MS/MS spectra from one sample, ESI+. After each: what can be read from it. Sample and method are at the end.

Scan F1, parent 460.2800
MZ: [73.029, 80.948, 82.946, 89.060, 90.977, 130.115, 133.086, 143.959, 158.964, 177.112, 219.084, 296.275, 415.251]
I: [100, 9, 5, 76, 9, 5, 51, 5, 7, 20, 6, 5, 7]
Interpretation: Ranked ion formulas (unconfirmed): C21H44NNaO6P+, score 0.49; C25H38N3O5+, score 0.19. By mass alone: 89.060 C4H9O2+, 73.029 C3H5O2+. Possible markers: 89.060 (polyethylene glycol unit). tR 7.3 min.

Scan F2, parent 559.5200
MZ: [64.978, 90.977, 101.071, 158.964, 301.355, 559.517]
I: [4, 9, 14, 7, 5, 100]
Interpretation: Reads as inorganic or metal-containing ion. Confidence 0.80. tR 7.3 min.

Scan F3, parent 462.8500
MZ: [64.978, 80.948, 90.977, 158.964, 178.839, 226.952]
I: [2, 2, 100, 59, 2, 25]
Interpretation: Probably not a sample metabolite as such: salt cluster ion, C4H8O10Cl2Na6K+. Confidence 0.87. tR 7.3 min.

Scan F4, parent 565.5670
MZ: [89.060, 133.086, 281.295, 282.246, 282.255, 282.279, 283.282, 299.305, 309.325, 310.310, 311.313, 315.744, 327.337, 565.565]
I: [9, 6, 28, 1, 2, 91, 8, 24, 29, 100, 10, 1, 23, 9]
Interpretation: Likely N-[2-(hexadecanoylamino)ethyl]octadecanamide, CCCCCCCCCCCCCCCCCC(=O)NCCNC(=O)CCCCCCCCCCCCCCC or a close isomer (C36H72N2O2, [M+H]+). Class: Fatty Acyls. Confidence 0.73. tR 7.3 min.
Candidates for C36H72N2O2 [M+H]+, with the chance of each: N-[2-(hexadecanoylamino)ethyl]octadecanamide, CCCCCCCCCCCCCCCCCC(=O)NCCNC(=O)CCCCCCCCCCCCCCC, p=73%; not listed, p=27%
Annotated peaks: m/z 565.565 C36H73N2O2+ (precursor); m/z 327.337 C20H43N2O+; m/z 310.310 C20H40NO+; m/z 309.325 C20H41N2+; m/z 299.305 C18H39N2O+; m/z 282.279 C18H36NO+; m/z 281.295 C18H37N2+

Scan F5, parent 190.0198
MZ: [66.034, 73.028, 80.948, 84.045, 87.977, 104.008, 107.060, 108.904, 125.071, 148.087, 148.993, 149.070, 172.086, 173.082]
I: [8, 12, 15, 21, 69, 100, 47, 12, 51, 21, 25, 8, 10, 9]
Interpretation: Not annotated. tR 7.3 min.

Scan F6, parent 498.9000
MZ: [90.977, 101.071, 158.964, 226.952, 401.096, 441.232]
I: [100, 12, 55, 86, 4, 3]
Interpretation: Probably not a sample metabolite as such: salt cluster ion, C7H3O10F6Na6+. Confidence 0.96. tR 7.3 min.

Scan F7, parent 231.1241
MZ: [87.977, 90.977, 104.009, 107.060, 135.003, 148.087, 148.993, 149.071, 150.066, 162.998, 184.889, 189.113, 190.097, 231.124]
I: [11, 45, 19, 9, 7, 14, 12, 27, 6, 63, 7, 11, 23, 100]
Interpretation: The ion is C12H15N4O+. A better scan would help confirm this. tR 7.3 min.

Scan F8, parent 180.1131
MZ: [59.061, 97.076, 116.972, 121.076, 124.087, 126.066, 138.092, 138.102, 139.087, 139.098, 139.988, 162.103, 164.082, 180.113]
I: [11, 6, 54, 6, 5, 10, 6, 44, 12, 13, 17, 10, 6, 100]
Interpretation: Likely formula C9H13N3O ([M+H]+, ion C9H14N3O+). Confidence 0.73. tR 7.3 min.
Annotated peaks: m/z 180.113 C9H14N3O+ (precursor); m/z 164.082 C8H10N3O+ loss of CH4; m/z 162.103 C9H12N3+ loss of H2O; m/z 139.087 C7H11N2O+ loss of C2H3N; m/z 138.102 C7H12N3+ loss of C2H2O; m/z 126.066 C5H8N3O+ loss of C4H6; m/z 124.087 C6H10N3+ loss of C3H4O; m/z 121.076 C7H9N2+ loss of C2H5NO; m/z 97.076 C5H9N2+ loss of C4H5NO; m/z 59.061 C2H7N2+ loss of C7H7NO

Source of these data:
Source given for the study: environmental samples
Acquired on: Q Exactive
Preparation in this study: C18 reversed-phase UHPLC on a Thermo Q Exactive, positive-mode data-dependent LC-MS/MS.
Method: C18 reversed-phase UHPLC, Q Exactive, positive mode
Dataset: EMP 500 Metabolomics
MassIVE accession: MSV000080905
